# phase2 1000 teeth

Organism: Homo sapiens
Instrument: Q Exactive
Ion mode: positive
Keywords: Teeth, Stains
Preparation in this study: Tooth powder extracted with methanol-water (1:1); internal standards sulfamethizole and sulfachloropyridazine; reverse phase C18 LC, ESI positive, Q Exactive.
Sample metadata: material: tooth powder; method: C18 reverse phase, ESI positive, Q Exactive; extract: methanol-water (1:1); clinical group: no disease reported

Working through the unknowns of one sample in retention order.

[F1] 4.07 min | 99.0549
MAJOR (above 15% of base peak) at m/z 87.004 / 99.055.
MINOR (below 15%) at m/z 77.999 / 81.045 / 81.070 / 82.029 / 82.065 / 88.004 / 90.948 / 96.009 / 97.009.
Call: Likely formula C4H6N2O ([M+H]+, ion C4H7N2O+).

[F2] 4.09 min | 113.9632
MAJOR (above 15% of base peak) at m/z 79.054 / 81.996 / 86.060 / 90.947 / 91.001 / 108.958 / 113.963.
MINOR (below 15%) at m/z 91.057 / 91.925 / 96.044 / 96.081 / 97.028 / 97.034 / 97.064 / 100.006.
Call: Formula: undetermined. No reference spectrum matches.

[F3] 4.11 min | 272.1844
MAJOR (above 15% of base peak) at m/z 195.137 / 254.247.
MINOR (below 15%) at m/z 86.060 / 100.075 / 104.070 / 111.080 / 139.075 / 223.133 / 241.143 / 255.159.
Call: Likely formula C14H22O4 ([M+NH4]+, ion C14H26NO4+). Much of the strong signal is not assigned to this ion.

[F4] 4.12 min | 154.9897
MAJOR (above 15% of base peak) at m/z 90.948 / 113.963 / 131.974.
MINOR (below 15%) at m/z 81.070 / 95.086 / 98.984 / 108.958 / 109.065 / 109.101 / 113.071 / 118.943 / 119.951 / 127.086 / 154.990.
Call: Likely inorganic or metal-containing ion.

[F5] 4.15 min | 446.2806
MAJOR (above 15% of base peak) at m/z 91.054 [C7H7+] / 354.219 [C20H33ClNO2+ (loss of C7H8)] / 446.281 [C27H41ClNO2+ (precursor)].
MINOR (below 15%) at m/z 102.091 / 142.864 / 155.130 / 184.075 [C12H10NO+] / 208.065 / 248.303 / 303.145 / 377.130 / 395.142 / 400.147.
Call: [M]+ of C27H41ClNO2; best candidate, uncertain: Strepthonium A, CC(C)(C)CC(C)(C)c1ccc(OCCOCC[N+](C)(C)Cc2ccccc2)c(Cl)c1.
Structure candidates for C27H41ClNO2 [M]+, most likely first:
  Strepthonium A, CC(C)(C)CC(C)(C)c1ccc(OCCOCC[N+](C)(C)Cc2ccccc2)c(Cl)c1 (56%)
  CC(C)(C)CC(C)(CCl)c1ccc(OCCOCC[N+](C)(C)Cc2ccccc2)cc1 (6%)
  not listed (38%)

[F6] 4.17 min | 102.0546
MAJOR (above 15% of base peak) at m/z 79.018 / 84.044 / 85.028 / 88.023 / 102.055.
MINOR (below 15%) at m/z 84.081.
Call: Likely formula C4H7NO2 ([M+H]+, ion C4H8NO2+).

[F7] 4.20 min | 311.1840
MAJOR (above 15% of base peak) at m/z 209.117 [C12H17O3+] / 237.112 [C13H17O4+ (loss of C4H10O)] / 255.122 [C13H19O5+ (loss of C4H8)].
MINOR (below 15%) at m/z 111.044 / 153.054 [C8H9O3+] / 181.049 [C9H9O4+] / 181.122 / 191.106 / 293.174 [C17H25O4+ (loss of H2O)] / 311.183 [C17H27O5+ (precursor)].
Call: Likely formula C17H26O5 ([M+H]+, ion C17H27O5+).

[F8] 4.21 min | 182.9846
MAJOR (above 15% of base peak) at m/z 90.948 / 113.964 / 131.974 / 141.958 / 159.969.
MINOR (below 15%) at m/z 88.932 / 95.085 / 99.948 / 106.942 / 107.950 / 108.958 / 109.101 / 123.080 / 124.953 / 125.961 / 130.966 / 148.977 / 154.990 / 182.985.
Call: Likely inorganic or metal-containing ion.

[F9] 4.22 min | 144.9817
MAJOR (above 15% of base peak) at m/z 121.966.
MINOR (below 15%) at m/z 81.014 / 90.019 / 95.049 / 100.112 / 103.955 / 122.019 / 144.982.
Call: Likely inorganic or metal-containing ion.

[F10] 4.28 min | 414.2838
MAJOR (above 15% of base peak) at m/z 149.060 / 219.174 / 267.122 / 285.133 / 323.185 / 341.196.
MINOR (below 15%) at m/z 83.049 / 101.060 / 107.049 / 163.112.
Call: The ion is C22H40NO6+.

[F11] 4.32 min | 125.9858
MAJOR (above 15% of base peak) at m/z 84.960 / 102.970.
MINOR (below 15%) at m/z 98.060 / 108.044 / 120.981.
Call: Reads as calcium adduct ion (CaC3H4NO2+).

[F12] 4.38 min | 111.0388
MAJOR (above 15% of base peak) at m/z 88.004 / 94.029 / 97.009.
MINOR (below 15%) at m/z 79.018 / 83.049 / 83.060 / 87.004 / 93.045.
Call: Formula: undetermined. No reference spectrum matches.

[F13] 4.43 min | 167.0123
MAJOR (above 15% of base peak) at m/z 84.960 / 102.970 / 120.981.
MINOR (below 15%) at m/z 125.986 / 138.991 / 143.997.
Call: Likely inorganic or metal-containing ion.

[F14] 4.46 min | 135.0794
MAJOR (above 15% of base peak) at m/z 107.085 [C8H11+ (loss of CO)].
MINOR (below 15%) at m/z 79.054 / 91.054 [C7H7+ (loss of C2H4O)] / 105.070 [C8H9+ (loss of CH2O)] / 109.065 / 135.080 [C9H11O+ (precursor)].
Call: Likely formula C9H10O ([M+H]+, ion C9H11O+). Likely class: Benzene and substituted derivatives.
Structure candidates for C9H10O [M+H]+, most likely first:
  3,4-Dimethylbenzaldehyde, Cc1ccc(C=O)cc1C (15%)
  2,4-Dimethylbenzaldehyde, Cc1ccc(C=O)c(C)c1 (7%)
  3,5-Dimethylbenzaldehyde, Cc1cc(C)cc(C=O)c1 (4%)
  not listed (74%)

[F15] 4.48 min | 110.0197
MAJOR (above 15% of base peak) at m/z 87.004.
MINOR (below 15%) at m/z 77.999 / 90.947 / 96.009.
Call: Reads as magnesium adduct ion (MgC2H4N3O+). A better scan would help confirm this.

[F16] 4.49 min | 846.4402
MAJOR (above 15% of base peak) at m/z 119.085 [C9H11+] / 135.080 [C9H11O+] / 415.211 [C24H31O6+].
MINOR (below 15%) at m/z 107.085 [C8H11+] / 129.054 / 147.065 / 281.137 [C15H21O5+].
Call: Tentative composition C48H64NO12+. This ion alone may not settle the call.

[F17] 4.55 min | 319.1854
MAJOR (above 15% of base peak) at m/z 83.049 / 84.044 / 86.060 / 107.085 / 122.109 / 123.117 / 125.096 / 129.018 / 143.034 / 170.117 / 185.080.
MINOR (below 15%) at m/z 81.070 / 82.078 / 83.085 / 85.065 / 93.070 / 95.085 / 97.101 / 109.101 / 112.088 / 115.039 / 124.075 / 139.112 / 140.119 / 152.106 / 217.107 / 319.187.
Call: By mass alone: 139.112 C9H15O+, 125.096 C8H13O+, 124.075 C7H10NO+, 123.117 C9H15+, 115.039 C5H7O3+, 107.085 C8H11+, 97.101 C7H13+, 86.060 C4H8NO+, 84.044 C4H6NO+, 83.085 C6H11+, 83.049 C5H7O+, 81.070 C6H9+. Possible markers: 84.044 (glutamate or glutamine fragment). Formula: undetermined. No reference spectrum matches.

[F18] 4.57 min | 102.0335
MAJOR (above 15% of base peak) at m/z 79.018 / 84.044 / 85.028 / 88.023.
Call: Formula: undetermined. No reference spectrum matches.

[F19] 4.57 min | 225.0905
MAJOR (above 15% of base peak) at m/z 105.033 [C7H5O+] / 165.070 [C13H9+ (loss of C2H4O2)] / 197.096 [C14H13O+ (loss of CO)] / 225.091 [C15H13O2+ (precursor)].
Call: [M+H-H2O]+ of C15H14O3; best candidate, uncertain: methyl 2-hydroxy-2,2-diphenylacetate, COC(=O)C(O)(c1ccccc1)c1ccccc1.
Structure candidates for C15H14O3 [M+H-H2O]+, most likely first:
  methyl 2-hydroxy-2,2-diphenylacetate, COC(=O)C(O)(c1ccccc1)c1ccccc1 (69%)
  not listed (31%)
